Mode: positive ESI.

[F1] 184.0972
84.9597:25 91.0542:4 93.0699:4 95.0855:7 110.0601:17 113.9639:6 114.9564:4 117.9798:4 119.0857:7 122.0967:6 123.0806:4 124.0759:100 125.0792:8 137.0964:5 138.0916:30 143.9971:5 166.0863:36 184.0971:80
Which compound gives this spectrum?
C9H14NO3+; most likely C9H13NO3 as [M+H]+. No structure assigned. (p = 0.89). Observed at 2.5 min.
Possible structures for C9H13NO3 [M+H]+ (probability): CC1(C)OC(=O)C2C(=O)NCCC21 0.07; O=C(O)CC12CCCN1C(=O)CC2 (in silico) 0.04; none of these 0.89
Peak assignments: m/z 91.0542 C7H7+; m/z 93.0699 C7H9+; m/z 95.0855 C7H11+; m/z 110.0601 C6H8NO+; m/z 122.0967 C8H12N+; m/z 123.0806 C8H11O+; m/z 124.0759 C7H10NO+; m/z 138.0916 C8H12NO+; m/z 166.0863 C9H12NO2+; m/z 184.0971 C9H14NO3+ precursor

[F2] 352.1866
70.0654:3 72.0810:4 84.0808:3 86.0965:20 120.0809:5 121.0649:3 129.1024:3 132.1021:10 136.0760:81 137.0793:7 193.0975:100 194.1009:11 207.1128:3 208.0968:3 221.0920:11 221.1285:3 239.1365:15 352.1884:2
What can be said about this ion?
[M+H]+ of C17H25N3O5; a weak lead is Gly-Tyr-Ile, CCC(C)C(NC(=O)C(Cc1ccc(O)cc1)NC(=O)CN)C(=O)O or something close to it. (p = 0.52). Observed at 2.4 min.
Possible structures for C17H25N3O5 [M+H]+ (probability): Gly-Tyr-Leu, CC(C)CC(NC(=O)C(Cc1ccc(O)cc1)NC(=O)CN)C(=O)O 0.23; Gly-Tyr-Ile, CCC(C)C(NC(=O)C(Cc1ccc(O)cc1)NC(=O)CN)C(=O)O 0.17; none of these 0.60
Peak assignments: m/z 72.0810 C4H10N+; m/z 86.0965 C5H12N+; m/z 120.0809 C8H10N+; m/z 132.1021 C6H14NO2+; m/z 136.0760 C8H10NO+; m/z 193.0975 C10H13N2O2+; m/z 221.0920 C11H13N2O3+; m/z 352.1884 C17H26N3O5+ precursor

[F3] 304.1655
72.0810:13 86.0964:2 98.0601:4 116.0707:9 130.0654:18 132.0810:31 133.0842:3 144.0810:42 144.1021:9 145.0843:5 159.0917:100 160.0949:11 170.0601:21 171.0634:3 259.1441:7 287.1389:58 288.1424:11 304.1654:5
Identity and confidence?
Likely tryptophylvaline, CC(C)C(NC(=O)C(N)Cc1c[nH]c2ccccc12)C(=O)O or a close isomer (C16H21N3O3, [M+H]+). Likely class: Carboxylic acids and derivatives. (p = 0.74). Observed at 2.3 min.
Possible structures for C16H21N3O3 [M+H]+ (probability): tryptophylvaline, CC(C)C(NC(=O)C(N)Cc1c[nH]c2ccccc12)C(=O)O 0.74; none of these 0.26
Peak assignments: m/z 72.0810 C4H10N+; m/z 98.0601 C5H8NO+; m/z 116.0707 C5H10NO2+; m/z 130.0654 C9H8N+; m/z 132.0810 C9H10N+; m/z 144.0810 C10H10N+; m/z 144.1021 C7H14NO2+; m/z 159.0917 C10H11N2+; m/z 170.0601 C11H8NO+; m/z 259.1441 C15H19N2O2+; m/z 287.1389 C16H19N2O3+; m/z 304.1654 C16H22N3O3+ precursor

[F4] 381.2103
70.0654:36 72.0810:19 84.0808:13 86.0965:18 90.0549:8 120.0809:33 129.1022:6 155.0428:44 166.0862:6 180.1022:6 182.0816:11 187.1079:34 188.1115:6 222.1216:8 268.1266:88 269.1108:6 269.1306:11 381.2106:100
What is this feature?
[M+Na]+ of C16H30N4O5; a weak lead is Leu-Asn-Ile, CCC(C)C(NC(=O)C(CC(N)=O)NC(=O)C(N)CC(C)C)C(=O)O or something close to it. Likely class: Polypeptides. (p = 0.50). Observed at 2.5 min.
Peak assignments: m/z 70.0654 C4H8N+; m/z 72.0810 C4H10N+; m/z 84.0808 C5H10N+; m/z 86.0965 C5H12N+; m/z 90.0549 C3H8NO2+; m/z 120.0809 C8H10N+; m/z 129.1022 C6H13N2O+; m/z 155.0428 C4H8N2NaO3+; m/z 166.0862 C9H12NO2+; m/z 180.1022 C10H14NO2+; m/z 182.0816 C9H12NO3+; m/z 187.1079 C8H15N2O3+; m/z 222.1216 C9H17N3NaO2+; m/z 268.1266 C10H19N3NaO4+; m/z 269.1108 C10H18N2NaO5+; m/z 381.2106 C16H30N4NaO5+ precursor

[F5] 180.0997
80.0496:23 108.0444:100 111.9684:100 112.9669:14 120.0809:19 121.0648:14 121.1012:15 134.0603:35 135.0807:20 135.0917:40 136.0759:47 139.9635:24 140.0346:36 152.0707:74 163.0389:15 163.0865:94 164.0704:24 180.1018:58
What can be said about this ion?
By mass alone: 136.0759 C8H10NO+, 135.0917 C8H11N2+, 108.0444 C6H6NO+. Often a marker: 136.0759 (tyrosine immonium); isomers are possible. Observed at 2.2 min.

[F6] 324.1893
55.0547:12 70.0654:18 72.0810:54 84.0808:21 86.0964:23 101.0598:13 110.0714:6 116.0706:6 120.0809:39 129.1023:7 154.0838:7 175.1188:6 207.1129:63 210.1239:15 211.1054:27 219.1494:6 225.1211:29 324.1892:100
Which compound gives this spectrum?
C14H27N3NaO4+; most likely C14H27N3O4 as [M+Na]+. No structure assigned. (p = 0.85). Observed at 2.2 min.
Peak assignments: m/z 55.0547 C4H7+; m/z 70.0654 C4H8N+; m/z 72.0810 C4H10N+; m/z 84.0808 C5H10N+; m/z 86.0964 C5H12N+; m/z 101.0598 C5H9O2+; m/z 110.0714 C5H8N3+; m/z 116.0706 C5H10NO2+; m/z 120.0809 C8H10N+; m/z 129.1023 C6H13N2O+; m/z 154.0838 C6H13NNaO2+; m/z 207.1129 C11H15N2O2+; m/z 210.1239 C10H16N3O2+; m/z 211.1054 C8H16N2NaO3+; m/z 219.1494 C13H19N2O+; m/z 225.1211 C9H18N2NaO3+; m/z 324.1892 C14H27N3NaO4+ precursor

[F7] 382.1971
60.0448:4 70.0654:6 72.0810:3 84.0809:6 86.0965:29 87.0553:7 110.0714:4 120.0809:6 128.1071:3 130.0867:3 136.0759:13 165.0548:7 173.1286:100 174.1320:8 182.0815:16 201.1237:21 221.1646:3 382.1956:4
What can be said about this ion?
C18H28N3O6+; most likely C18H27N3O6 as [M+H]+. No structure assigned. Likely class: Polypeptides. (p = 1.00). Observed at 2.3 min.
Possible structures for C18H27N3O6 [M+H]+ (probability): Ser-Leu-Tyr, CC(C)CC(NC(=O)C(N)CO)C(=O)NC(Cc1ccc(O)cc1)C(=O)O 0.30; Ser-Ile-Tyr, CCC(C)C(NC(=O)C(N)CO)C(=O)NC(Cc1ccc(O)cc1)C(=O)O 0.12; none of these 0.58
Peak assignments: m/z 70.0654 C4H8N+; m/z 84.0809 C5H10N+; m/z 86.0965 C5H12N+; m/z 87.0553 C3H7N2O+; m/z 110.0714 C5H8N3+; m/z 120.0809 C8H10N+; m/z 136.0759 C8H10NO+; m/z 165.0548 C9H9O3+; m/z 173.1286 C8H17N2O2+; m/z 182.0815 C9H12NO3+; m/z 201.1237 C9H17N2O3+; m/z 382.1956 C18H28N3O6+ precursor

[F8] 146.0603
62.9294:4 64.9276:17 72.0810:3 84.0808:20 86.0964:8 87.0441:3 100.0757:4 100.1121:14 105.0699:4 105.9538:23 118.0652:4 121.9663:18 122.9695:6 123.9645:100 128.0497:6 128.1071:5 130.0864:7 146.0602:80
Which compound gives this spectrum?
Tentative composition C9H8NO+. Some main peaks are unassigned, so the spectrum may be mixed. Observed at 2.5 min.

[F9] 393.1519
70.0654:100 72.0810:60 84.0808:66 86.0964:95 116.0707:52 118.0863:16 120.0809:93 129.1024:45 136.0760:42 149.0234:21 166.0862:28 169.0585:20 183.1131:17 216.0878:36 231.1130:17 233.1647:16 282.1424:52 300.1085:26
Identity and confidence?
Formula candidates: C16H21N6O6+, score 0.19. By mass alone: 136.0760 C8H10NO+, 129.1024 C6H13N2O+, 120.0809 C8H10N+, 118.0863 C5H12NO2+, 116.0707 C5H10NO2+, 86.0964 C5H12N+, 84.0808 C5H10N+, 72.0810 C4H10N+, 70.0654 C4H8N+. Often a marker: 136.0760 (tyrosine immonium), 120.0809 (phenylalanine immonium), 86.0964 (leucine or isoleucine immonium); isomers are possible. Observed at 2.4 min.

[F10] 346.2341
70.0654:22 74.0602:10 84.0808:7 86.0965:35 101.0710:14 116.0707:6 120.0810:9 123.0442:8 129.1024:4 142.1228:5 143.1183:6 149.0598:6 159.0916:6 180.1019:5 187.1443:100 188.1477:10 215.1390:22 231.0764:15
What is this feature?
[M+H]+ of C16H31N3O5; a weak lead is Thr-Leu-Ile, CCC(C)C(NC(=O)C(CC(C)C)NC(=O)C(N)C(C)O)C(=O)O or something close to it. Likely class: Polypeptides. (p = 0.52). Observed at 2.5 min.
Possible structures for C16H31N3O5 [M+H]+ (probability): Thr-Ile-Ile, CCC(C)C(NC(=O)C(NC(=O)C(N)C(C)O)C(C)CC)C(=O)O 0.18; Thr-Leu-Ile, CCC(C)C(NC(=O)C(CC(C)C)NC(=O)C(N)C(C)O)C(=O)O 0.05; Thr-Ile-Leu, CCC(C)C(NC(=O)C(N)C(C)O)C(=O)NC(CC(C)C)C(=O)O 0.04; none of these 0.73
Peak assignments: m/z 70.0654 C4H8N+; m/z 74.0602 C3H8NO+; m/z 84.0808 C5H10N+; m/z 86.0965 C5H12N+; m/z 101.0710 C4H9N2O+; m/z 116.0707 C5H10NO2+; m/z 120.0810 C8H10N+; m/z 123.0442 C7H7O2+; m/z 129.1024 C6H13N2O+; m/z 142.1228 C8H16NO+; m/z 143.1183 C7H15N2O+; m/z 149.0598 C9H9O2+; m/z 159.0916 C10H11N2+; m/z 180.1019 C10H14NO2+; m/z 187.1443 C9H19N2O2+; m/z 215.1390 C10H19N2O3+

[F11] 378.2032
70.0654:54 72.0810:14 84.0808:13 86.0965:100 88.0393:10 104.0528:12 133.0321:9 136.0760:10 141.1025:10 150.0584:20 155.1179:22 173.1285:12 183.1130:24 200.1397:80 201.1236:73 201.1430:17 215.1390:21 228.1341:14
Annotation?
[M+H]+ of C19H27N3O5; a weak lead is Tyr-Pro-Val, CC(C)C(NC(=O)C1CCCN1C(=O)C(N)Cc1ccc(O)cc1)C(=O)O or something close to it. (p = 0.59). Observed at 2.2 min.
Possible structures for C19H27N3O5 [M+H]+ (probability): Tyr-Pro-Val, CC(C)C(NC(=O)C1CCCN1C(=O)C(N)Cc1ccc(O)cc1)C(=O)O 0.59; Pro-Tyr-Val, CC(C)C(NC(=O)C(Cc1ccc(O)cc1)NC(=O)C1CCCN1)C(=O)O 0.03; none of these 0.38
Peak assignments: m/z 70.0654 C4H8N+; m/z 72.0810 C4H10N+; m/z 84.0808 C5H10N+; m/z 86.0965 C5H12N+; m/z 88.0393 C3H6NO2+; m/z 136.0760 C8H10NO+; m/z 141.1025 C7H13N2O+; m/z 155.1179 C8H15N2O+; m/z 173.1285 C8H17N2O2+; m/z 183.1130 C9H15N2O2+; m/z 200.1397 C9H18N3O2+; m/z 201.1236 C9H17N2O3+; m/z 215.1390 C10H19N2O3+; m/z 228.1341 C10H18N3O3+

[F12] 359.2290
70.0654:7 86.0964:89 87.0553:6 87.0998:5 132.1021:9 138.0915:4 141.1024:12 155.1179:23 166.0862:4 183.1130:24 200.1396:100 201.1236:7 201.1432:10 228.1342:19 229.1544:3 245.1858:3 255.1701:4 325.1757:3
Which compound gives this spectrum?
[M+H]+ of C16H30N4O5; a weak lead is Asn-Leu-Ile, CCC(C)C(NC(=O)C(CC(C)C)NC(=O)C(N)CC(N)=O)C(=O)O or something close to it. Likely class: Polypeptides. (p = 0.52). Observed at 2.5 min.
Peak assignments: m/z 70.0654 C4H8N+; m/z 86.0964 C5H12N+; m/z 87.0553 C3H7N2O+; m/z 132.1021 C6H14NO2+; m/z 138.0915 C8H12NO+; m/z 141.1024 C7H13N2O+; m/z 155.1179 C8H15N2O+; m/z 166.0862 C9H12NO2+; m/z 183.1130 C9H15N2O2+; m/z 200.1396 C9H18N3O2+; m/z 201.1236 C9H17N2O3+; m/z 228.1342 C10H18N3O3+

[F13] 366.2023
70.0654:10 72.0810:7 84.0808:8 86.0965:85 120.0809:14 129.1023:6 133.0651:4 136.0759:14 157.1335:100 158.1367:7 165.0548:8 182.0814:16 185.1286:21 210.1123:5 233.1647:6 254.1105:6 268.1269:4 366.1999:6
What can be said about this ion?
[M+H]+ of C18H27N3O5; a weak lead is Ala-Ile-Tyr, CCC(C)C(NC(=O)C(C)N)C(=O)NC(Cc1ccc(O)cc1)C(=O)O or something close to it. Likely class: Polypeptides. (p = 0.52). Observed at 2.2 min.
Possible structures for C18H27N3O5 [M+H]+ (probability): Ile-Ala-Tyr, CCC(C)C(N)C(=O)NC(C)C(=O)NC(Cc1ccc(O)cc1)C(=O)O 0.17; Ala-Ile-Tyr, CCC(C)C(NC(=O)C(C)N)C(=O)NC(Cc1ccc(O)cc1)C(=O)O 0.10; Leu-Ala-Tyr, CC(C)CC(N)C(=O)NC(C)C(=O)NC(Cc1ccc(O)cc1)C(=O)O 0.06; none of these 0.67
Peak assignments: m/z 70.0654 C4H8N+; m/z 72.0810 C4H10N+; m/z 84.0808 C5H10N+; m/z 86.0965 C5H12N+; m/z 120.0809 C8H10N+; m/z 129.1023 C6H13N2O+; m/z 136.0759 C8H10NO+; m/z 157.1335 C8H17N2O+; m/z 165.0548 C9H9O3+; m/z 182.0814 C9H12NO3+; m/z 185.1286 C9H17N2O2+; m/z 210.1123 C11H16NO3+; m/z 233.1647 C14H21N2O+; m/z 366.1999 C18H28N3O5+ precursor

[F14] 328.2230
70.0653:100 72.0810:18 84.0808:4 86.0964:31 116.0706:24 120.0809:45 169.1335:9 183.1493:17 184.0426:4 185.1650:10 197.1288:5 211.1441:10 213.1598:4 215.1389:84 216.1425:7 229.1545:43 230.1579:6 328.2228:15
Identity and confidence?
C16H30N3O4+; most likely C16H29N3O4 as [M+H]+. No structure assigned. Likely class: Carboxylic acids and derivatives. (p = 0.99). Observed at 2.2 min.
Possible structures for C16H29N3O4 [M+H]+ (probability): Ile-Val-Pro, CCC(C)C(N)C(=O)NC(C(=O)N1CCCC1C(=O)O)C(C)C 0.09; Ile-Pro-Val, CCC(C)C(N)C(=O)N1CCCC1C(=O)NC(C(=O)O)C(C)C 0.07; Val-Ile-Pro, CCC(C)C(NC(=O)C(N)C(C)C)C(=O)N1CCCC1C(=O)O 0.03; none of these 0.81
Peak assignments: m/z 70.0653 C4H8N+; m/z 72.0810 C4H10N+; m/z 84.0808 C5H10N+; m/z 86.0964 C5H12N+; m/z 116.0706 C5H10NO2+; m/z 120.0809 C8H10N+; m/z 169.1335 C9H17N2O+; m/z 183.1493 C10H19N2O+; m/z 185.1650 C10H21N2O+; m/z 197.1288 C10H17N2O2+; m/z 211.1441 C11H19N2O2+; m/z 215.1389 C10H19N2O3+; m/z 229.1545 C11H21N2O3+; m/z 328.2228 C16H30N3O4+ precursor

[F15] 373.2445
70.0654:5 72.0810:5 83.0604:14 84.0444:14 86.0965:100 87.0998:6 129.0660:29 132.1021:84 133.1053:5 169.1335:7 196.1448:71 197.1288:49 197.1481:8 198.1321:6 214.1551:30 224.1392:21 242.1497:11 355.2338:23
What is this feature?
[M+H]+ of C17H32N4O5; a weak lead is Gln-Leu-Ile, CCC(C)C(NC(=O)C(CC(C)C)NC(=O)C(N)CCC(N)=O)C(=O)O or something close to it. (p = 0.52). Observed at 2.4 min.
Possible structures for C17H32N4O5 [M+H]+ (probability): Gln-Ile-Leu, CCC(C)C(NC(=O)C(N)CCC(N)=O)C(=O)NC(CC(C)C)C(=O)O 0.08; Gln-Leu-Ile, CCC(C)C(NC(=O)C(CC(C)C)NC(=O)C(N)CCC(N)=O)C(=O)O 0.05; Gln-Leu-Leu, CC(C)CC(NC(=O)C(CC(C)C)NC(=O)C(N)CCC(N)=O)C(=O)O 0.05; none of these 0.82
Peak assignments: m/z 70.0654 C4H8N+; m/z 72.0810 C4H10N+; m/z 83.0604 C4H7N2+; m/z 84.0444 C4H6NO+; m/z 86.0965 C5H12N+; m/z 129.0660 C5H9N2O2+; m/z 132.1021 C6H14NO2+; m/z 169.1335 C9H17N2O+; m/z 196.1448 C10H18N3O+; m/z 197.1288 C10H17N2O2+; m/z 214.1551 C10H20N3O2+; m/z 224.1392 C11H18N3O2+; m/z 242.1497 C11H20N3O3+; m/z 355.2338 C17H31N4O4+

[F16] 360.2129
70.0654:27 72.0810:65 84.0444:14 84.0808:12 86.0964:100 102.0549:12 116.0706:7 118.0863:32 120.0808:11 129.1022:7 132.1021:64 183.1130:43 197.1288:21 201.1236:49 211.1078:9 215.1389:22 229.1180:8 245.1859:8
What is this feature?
[M+H]+ of C16H29N3O6; a weak lead is Glu-Val-Ile, CCC(C)C(NC(=O)C(NC(=O)C(N)CCC(=O)O)C(C)C)C(=O)O or something close to it. (p = 0.52). Observed at 2.2 min.
Possible structures for C16H29N3O6 [M+H]+ (probability): Glu-Val-Ile, CCC(C)C(NC(=O)C(NC(=O)C(N)CCC(=O)O)C(C)C)C(=O)O 0.25; Glu-Val-Leu, CC(C)CC(NC(=O)C(NC(=O)C(N)CCC(=O)O)C(C)C)C(=O)O 0.13; none of these 0.62
Peak assignments: m/z 70.0654 C4H8N+; m/z 72.0810 C4H10N+; m/z 84.0444 C4H6NO+; m/z 84.0808 C5H10N+; m/z 86.0964 C5H12N+; m/z 102.0549 C4H8NO2+; m/z 116.0706 C5H10NO2+; m/z 118.0863 C5H12NO2+; m/z 120.0808 C8H10N+; m/z 129.1022 C6H13N2O+; m/z 132.1021 C6H14NO2+; m/z 183.1130 C9H15N2O2+; m/z 197.1288 C10H17N2O2+; m/z 201.1236 C9H17N2O3+; m/z 211.1078 C10H15N2O3+; m/z 215.1389 C10H19N2O3+; m/z 229.1180 C10H17N2O4+; m/z 245.1859 C12H25N2O3+

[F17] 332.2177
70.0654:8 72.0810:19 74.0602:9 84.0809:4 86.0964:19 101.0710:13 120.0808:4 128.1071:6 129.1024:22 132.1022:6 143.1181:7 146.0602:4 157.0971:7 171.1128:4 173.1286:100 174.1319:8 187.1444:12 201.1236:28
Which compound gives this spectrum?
C15H30N3O5+; most likely C15H29N3O5 as [M+H]+. No structure assigned. (p = 0.96). Observed at 2.1 min.
Possible structures for C15H29N3O5 [M+H]+ (probability): Thr-Val-Leu, CC(C)CC(NC(=O)C(NC(=O)C(N)C(C)O)C(C)C)C(=O)O 0.20; Thr-Val-Ile, CCC(C)C(NC(=O)C(NC(=O)C(N)C(C)O)C(C)C)C(=O)O 0.14; none of these 0.66
Peak assignments: m/z 70.0654 C4H8N+; m/z 72.0810 C4H10N+; m/z 74.0602 C3H8NO+; m/z 84.0809 C5H10N+; m/z 86.0964 C5H12N+; m/z 101.0710 C4H9N2O+; m/z 120.0808 C8H10N+; m/z 128.1071 C7H14NO+; m/z 129.1024 C6H13N2O+; m/z 132.1022 C6H14NO2+; m/z 143.1181 C7H15N2O+; m/z 157.0971 C7H13N2O2+; m/z 173.1286 C8H17N2O2+; m/z 187.1444 C9H19N2O2+; m/z 201.1236 C9H17N2O3+

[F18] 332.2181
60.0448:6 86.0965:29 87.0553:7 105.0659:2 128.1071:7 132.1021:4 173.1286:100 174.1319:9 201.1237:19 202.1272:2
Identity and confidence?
[M+H]+ of C15H29N3O5; a weak lead is Ser-Ile-Leu, CCC(C)C(NC(=O)C(N)CO)C(=O)NC(CC(C)C)C(=O)O or something close to it. Likely class: Carboxylic acids and derivatives. (p = 0.51). Observed at 2.5 min.
Possible structures for C15H29N3O5 [M+H]+ (probability): Ser-Ile-Ile, CCC(C)C(NC(=O)C(NC(=O)C(N)CO)C(C)CC)C(=O)O 0.16; Ser-Ile-Leu, CCC(C)C(NC(=O)C(N)CO)C(=O)NC(CC(C)C)C(=O)O 0.10; Ser-Leu-Leu, CC(C)CC(NC(=O)C(CC(C)C)NC(=O)C(N)CO)C(=O)O 0.04; Ser-Leu-Ile, CCC(C)C(NC(=O)C(CC(C)C)NC(=O)C(N)CO)C(=O)O 0.04; none of these 0.66
Peak assignments: m/z 60.0448 C2H6NO+; m/z 86.0965 C5H12N+; m/z 87.0553 C3H7N2O+; m/z 128.1071 C7H14NO+; m/z 173.1286 C8H17N2O2+; m/z 201.1237 C9H17N2O3+

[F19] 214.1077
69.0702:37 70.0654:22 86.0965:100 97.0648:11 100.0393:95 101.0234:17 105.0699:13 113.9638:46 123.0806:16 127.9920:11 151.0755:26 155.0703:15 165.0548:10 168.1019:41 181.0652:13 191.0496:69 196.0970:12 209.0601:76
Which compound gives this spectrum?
The ion is C10H16NO4+. This scan alone may not settle the call. (p = 0.96). Observed at 2.5 min.
Peak assignments: m/z 69.0702 C5H9+; m/z 70.0654 C4H8N+; m/z 86.0965 C5H12N+; m/z 97.0648 C6H9O+; m/z 100.0393 C4H6NO2+; m/z 101.0234 C4H5O3+; m/z 105.0699 C8H9+; m/z 123.0806 C8H11O+; m/z 151.0755 C9H11O2+; m/z 155.0703 C8H11O3+; m/z 165.0548 C9H9O3+; m/z 168.1019 C9H14NO2+; m/z 196.0970 C10H14NO3+

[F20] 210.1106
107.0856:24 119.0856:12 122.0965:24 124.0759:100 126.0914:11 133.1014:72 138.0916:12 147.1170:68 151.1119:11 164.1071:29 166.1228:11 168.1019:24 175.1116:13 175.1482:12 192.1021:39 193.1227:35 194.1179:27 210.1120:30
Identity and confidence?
Tentative composition C9H17NNaO3+. This ion alone may not settle the call. Observed at 2.6 min.

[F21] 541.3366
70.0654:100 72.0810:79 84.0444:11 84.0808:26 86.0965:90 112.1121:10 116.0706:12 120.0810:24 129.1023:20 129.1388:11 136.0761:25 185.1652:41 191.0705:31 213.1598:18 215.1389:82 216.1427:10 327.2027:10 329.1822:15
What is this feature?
C30H45N4O5+; most likely C30H44N4O5 as [M+H]+. No structure assigned. This scan alone may not settle the call. (p = 0.80). Observed at 2.4 min.
Peak assignments: m/z 70.0654 C4H8N+; m/z 72.0810 C4H10N+; m/z 84.0444 C4H6NO+; m/z 84.0808 C5H10N+; m/z 86.0965 C5H12N+; m/z 112.1121 C7H14N+; m/z 116.0706 C5H10NO2+; m/z 120.0810 C8H10N+; m/z 129.1023 C6H13N2O+; m/z 129.1388 C7H17N2+; m/z 136.0761 C8H10NO+; m/z 185.1652 C10H21N2O+; m/z 191.0705 C11H11O3+; m/z 213.1598 C11H21N2O2+; m/z 215.1389 C10H19N2O3+; m/z 327.2027 C15H27N4O4+; m/z 329.1822 C14H25N4O5+

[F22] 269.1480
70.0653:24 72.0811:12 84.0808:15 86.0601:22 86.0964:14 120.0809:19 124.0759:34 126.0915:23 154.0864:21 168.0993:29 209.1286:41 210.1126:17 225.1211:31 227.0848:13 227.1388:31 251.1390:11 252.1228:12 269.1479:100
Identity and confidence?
Tentative composition C11H22N2NaO4+. Likely class: Carboxylic acids and derivatives. This scan alone may not settle the call. (p = 0.73). Observed at 2.2 min.
Peak assignments: m/z 70.0653 C4H8N+; m/z 72.0811 C4H10N+; m/z 84.0808 C5H10N+; m/z 86.0601 C4H8NO+; m/z 86.0964 C5H12N+; m/z 120.0809 C8H10N+; m/z 124.0759 C7H10NO+; m/z 126.0915 C7H12NO+; m/z 154.0864 C8H12NO2+; m/z 168.0993 C7H15NNaO2+; m/z 209.1286 C11H17N2O2+; m/z 210.1126 C11H16NO3+; m/z 225.1211 C9H18N2NaO3+; m/z 227.1388 C11H19N2O3+; m/z 269.1479 C11H22N2NaO4+ precursor

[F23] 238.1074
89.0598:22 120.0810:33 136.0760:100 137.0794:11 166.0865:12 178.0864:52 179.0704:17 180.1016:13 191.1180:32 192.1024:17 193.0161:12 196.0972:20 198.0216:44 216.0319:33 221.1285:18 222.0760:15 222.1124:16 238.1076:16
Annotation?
C12H16NO4+; most likely C12H15NO4 as [M+H]+. No structure assigned. (p = 0.73). Observed at 2.5 min.
Possible structures for C12H15NO4 [M+H]+ (probability): methyl (2S)-2-acetamido-3-(4-hydroxyphenyl)propanoate, COC(=O)C(Cc1ccc(O)cc1)NC(C)=O 0.39; COC(=O)C(Cc1cccc(O)c1)NC(C)=O 0.03; none of these 0.58
Peak assignments: m/z 89.0598 C4H9O2+; m/z 120.0810 C8H10N+; m/z 136.0760 C8H10NO+; m/z 166.0865 C9H12NO2+; m/z 178.0864 C10H12NO2+; m/z 179.0704 C10H11O3+; m/z 180.1016 C10H14NO2+; m/z 192.1024 C11H14NO2+; m/z 196.0972 C10H14NO3+; m/z 222.0760 C11H12NO4+; m/z 238.1076 C12H16NO4+ precursor

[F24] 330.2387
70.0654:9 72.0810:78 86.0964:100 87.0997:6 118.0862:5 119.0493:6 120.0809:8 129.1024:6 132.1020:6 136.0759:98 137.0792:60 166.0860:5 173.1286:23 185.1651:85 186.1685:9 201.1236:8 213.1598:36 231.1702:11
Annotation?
C16H32N3O4+; most likely C16H31N3O4 as [M+H]+. No structure assigned. (p = 0.96). Observed at 2.4 min.
Possible structures for C16H31N3O4 [M+H]+ (probability): Leu-Val-Val, CC(C)CC(N)C(=O)NC(C(=O)NC(C(=O)O)C(C)C)C(C)C 0.11; Ile-Val-Val, CCC(C)C(N)C(=O)NC(C(=O)NC(C(=O)O)C(C)C)C(C)C 0.05; Val-Ile-Val, CCC(C)C(NC(=O)C(N)C(C)C)C(=O)NC(C(=O)O)C(C)C 0.05; Val-Leu-Val, CC(C)CC(NC(=O)C(N)C(C)C)C(=O)NC(C(=O)O)C(C)C 0.03; none of these 0.76
Peak assignments: m/z 70.0654 C4H8N+; m/z 72.0810 C4H10N+; m/z 86.0964 C5H12N+; m/z 118.0862 C5H12NO2+; m/z 119.0493 C8H7O+; m/z 120.0809 C8H10N+; m/z 129.1024 C6H13N2O+; m/z 132.1020 C6H14NO2+; m/z 136.0759 C8H10NO+; m/z 166.0860 C9H12NO2+; m/z 173.1286 C8H17N2O2+; m/z 185.1651 C10H21N2O+; m/z 201.1236 C9H17N2O3+; m/z 213.1598 C11H21N2O2+; m/z 231.1702 C11H23N2O3+

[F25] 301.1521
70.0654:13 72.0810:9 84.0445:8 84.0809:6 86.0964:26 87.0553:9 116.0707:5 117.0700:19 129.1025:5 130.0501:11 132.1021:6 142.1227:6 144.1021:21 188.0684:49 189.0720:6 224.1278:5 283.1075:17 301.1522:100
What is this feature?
C15H22N2NaO3+; most likely C15H22N2O3 as [M+Na]+. No structure assigned. Likely class: Carboxylic acids and derivatives. This scan alone may not settle the call. (p = 0.84). Observed at 2.4 min.
Peak assignments: m/z 70.0654 C4H8N+; m/z 72.0810 C4H10N+; m/z 84.0445 C4H6NO+; m/z 84.0809 C5H10N+; m/z 86.0964 C5H12N+; m/z 87.0553 C3H7N2O+; m/z 116.0707 C5H10NO2+; m/z 117.0700 C9H9+; m/z 129.1025 C6H13N2O+; m/z 130.0501 C5H8NO3+; m/z 132.1021 C6H14NO2+; m/z 142.1227 C8H16NO+; m/z 144.1021 C7H14NO2+; m/z 188.0684 C9H11NNaO2+; m/z 224.1278 C12H18NO3+; m/z 301.1522 C15H22N2NaO3+ precursor

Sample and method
Source: Homo sapiens
MS platform: Q Exactive
Study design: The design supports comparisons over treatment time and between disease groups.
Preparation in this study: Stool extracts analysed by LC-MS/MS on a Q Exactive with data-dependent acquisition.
Sample metadata: clinical group: Crohn's disease; time: week 4; material: feces
Data set: Untargeted Metabolomics Samples UCSD
Keywords: untargeted metabolomics, LCMS
Repository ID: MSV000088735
